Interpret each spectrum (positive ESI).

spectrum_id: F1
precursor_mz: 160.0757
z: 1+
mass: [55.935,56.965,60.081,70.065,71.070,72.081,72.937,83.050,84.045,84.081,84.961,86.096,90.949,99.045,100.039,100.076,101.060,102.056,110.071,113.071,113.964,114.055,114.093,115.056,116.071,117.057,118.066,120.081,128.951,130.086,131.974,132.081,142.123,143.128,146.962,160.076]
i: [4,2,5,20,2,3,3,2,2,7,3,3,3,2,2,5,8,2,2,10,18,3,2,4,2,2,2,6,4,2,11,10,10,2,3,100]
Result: Ion C10H10NO+, likely [M+H]+ of C10H9NO; structure open. Elutes at 0.6 min.

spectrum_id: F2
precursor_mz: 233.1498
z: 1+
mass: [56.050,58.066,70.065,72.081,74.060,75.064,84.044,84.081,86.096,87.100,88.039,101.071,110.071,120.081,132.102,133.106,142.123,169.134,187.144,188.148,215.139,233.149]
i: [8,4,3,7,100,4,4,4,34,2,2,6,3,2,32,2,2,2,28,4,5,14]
annotation: ["C3H6N+",null,null,"C4H10N+","C3H8NO+",null,"C4H6NO+","C5H10N+","C5H12N+",null,null,"C4H9N2O+",null,null,"C6H14NO2+",null,null,null,"C9H19N2O2+ loss of CH2O2",null,"C10H19N2O3+ loss of H2O","C10H21N2O4+ precursor"]
Result: Ion C10H21N2O4+, likely [M+H]+ of C10H20N2O4; structure open. Estimated probability 0.97. Elutes at 0.6 min.
Structure candidates for C10H20N2O4 [M+H]+, most likely first: Threonylleucine, CC(C)CC(NC(=O)C(N)C(C)O)C(=O)O (0.30) | Thr-Ile, CCC(C)C(NC(=O)C(N)C(C)O)C(=O)O (0.10) | not listed (0.60)

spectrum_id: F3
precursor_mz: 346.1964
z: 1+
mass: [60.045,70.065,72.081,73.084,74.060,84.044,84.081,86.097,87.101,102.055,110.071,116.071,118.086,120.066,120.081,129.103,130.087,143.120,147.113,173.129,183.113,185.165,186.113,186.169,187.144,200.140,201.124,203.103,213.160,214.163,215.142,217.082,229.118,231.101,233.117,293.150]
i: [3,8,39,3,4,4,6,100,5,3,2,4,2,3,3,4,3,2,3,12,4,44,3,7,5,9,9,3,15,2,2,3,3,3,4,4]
annotation: [null,"C4H8N+","C4H10N+",null,"C3H8NO+",null,"C5H10N+","C5H12N+",null,null,null,"C5H10NO2+",null,null,null,"C6H13N2O+",null,null,null,"C8H17N2O2+","C9H15N2O2+","C10H21N2O+",null,null,"C9H19N2O2+","C9H18N3O2+","C9H17N2O3+",null,"C11H21N2O2+",null,null,null,null,null,"C14H17O3+",null]
Result: Ion C15H28N3O6+, likely [M+H]+ of C15H27N3O6; structure open. Estimated probability 0.96. Elutes at 0.6 min.
Structure candidates for C15H27N3O6 [M+H]+, most likely first: Val-Leu-Asp, CC(C)CC(NC(=O)C(N)C(C)C)C(=O)NC(CC(=O)O)C(=O)O (0.11) | Val-Ile-Asp, CCC(C)C(NC(=O)C(N)C(C)C)C(=O)NC(CC(=O)O)C(=O)O (0.05) | Leu-Val-Asp, CC(C)CC(N)C(=O)NC(C(=O)NC(CC(=O)O)C(=O)O)C(C)C (0.03) | not listed (0.81)

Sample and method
Organism: Mus musculus
MS platform: Q-Exactive
Preparation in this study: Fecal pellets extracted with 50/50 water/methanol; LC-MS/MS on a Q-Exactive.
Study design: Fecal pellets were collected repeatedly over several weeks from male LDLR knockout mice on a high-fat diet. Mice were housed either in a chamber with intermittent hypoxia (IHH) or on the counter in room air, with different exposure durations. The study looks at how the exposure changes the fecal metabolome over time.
Sample: genotype: LDLR knockout; dose: 4 weeks; latitude and longitude as deposited: 32.84 N, 117.26 W; extract: 50/50 water/methanol; treatment: room air control; setting: On counter; medium: high-fat diet; time: collection 3; material: feces; cage: 11
Data set: Mouse Fecal Metabolites
Tags: Mouse, Fecal, Feces
Repository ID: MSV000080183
